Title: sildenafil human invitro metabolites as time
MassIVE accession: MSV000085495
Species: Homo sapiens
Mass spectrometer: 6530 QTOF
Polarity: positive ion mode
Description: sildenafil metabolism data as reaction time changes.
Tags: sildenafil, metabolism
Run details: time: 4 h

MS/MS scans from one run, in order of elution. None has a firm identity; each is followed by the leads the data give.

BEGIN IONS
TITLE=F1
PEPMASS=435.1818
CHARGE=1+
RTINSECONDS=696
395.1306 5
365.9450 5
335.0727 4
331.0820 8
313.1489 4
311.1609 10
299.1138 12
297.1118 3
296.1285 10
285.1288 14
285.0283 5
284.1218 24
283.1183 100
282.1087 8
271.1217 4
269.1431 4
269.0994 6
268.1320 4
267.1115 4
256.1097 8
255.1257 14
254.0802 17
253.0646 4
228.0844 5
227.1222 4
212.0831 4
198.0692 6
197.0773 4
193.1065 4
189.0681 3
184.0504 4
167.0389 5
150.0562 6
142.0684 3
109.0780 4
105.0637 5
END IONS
Best ion formula, uncertain: C19H27N6O4S+.
Chance of each structure for C19H26N6O4S [M+H]+: CCCc1nc(C)c2c(=O)[nH]c(-c3cc(S(=O)(=O)NCCN)ccc3OCC)nn12, p=13% | none of these, p=87%
Assigned peaks: m/z 167.0389 C6H7N4S+ | m/z 198.0692 C8H12N3OS+ | m/z 227.1222 C11H19N2OS+ | m/z 228.0844 C14H14NS+ | m/z 253.0646 C11H13N2O3S+ (C8H14N4O lost) | m/z 255.1257 C16H17NO2+• | m/z 285.1288 C16H19N3S+• | m/z 299.1138 C15H15N4O3+ (C4H12N2OS lost) | m/z 311.1609 C16H19N6O+ (C3H8O3S lost)

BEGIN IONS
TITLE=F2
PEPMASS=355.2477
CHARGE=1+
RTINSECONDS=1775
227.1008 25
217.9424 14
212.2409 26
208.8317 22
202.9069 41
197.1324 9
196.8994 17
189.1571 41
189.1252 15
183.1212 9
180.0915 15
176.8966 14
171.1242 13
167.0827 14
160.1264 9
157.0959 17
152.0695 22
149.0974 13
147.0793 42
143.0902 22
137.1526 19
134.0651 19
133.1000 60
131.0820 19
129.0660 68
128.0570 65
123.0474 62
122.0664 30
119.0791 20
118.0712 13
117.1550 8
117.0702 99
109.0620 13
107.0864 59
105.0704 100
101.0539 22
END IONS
Best ion formula, uncertain: C20H35O5+. Much of the strong signal is not assigned to this ion.

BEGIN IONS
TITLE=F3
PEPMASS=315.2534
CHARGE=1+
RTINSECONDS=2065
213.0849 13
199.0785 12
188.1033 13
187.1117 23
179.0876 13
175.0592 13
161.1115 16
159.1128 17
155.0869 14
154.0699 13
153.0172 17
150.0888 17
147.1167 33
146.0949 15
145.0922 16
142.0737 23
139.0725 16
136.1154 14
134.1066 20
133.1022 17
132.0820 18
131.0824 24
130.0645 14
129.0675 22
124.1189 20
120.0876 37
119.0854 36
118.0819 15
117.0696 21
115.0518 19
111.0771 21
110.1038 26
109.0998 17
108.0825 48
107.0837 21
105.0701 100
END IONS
Best ion formula, uncertain: C18H35O4+. Much of the strong signal is not assigned to this ion.
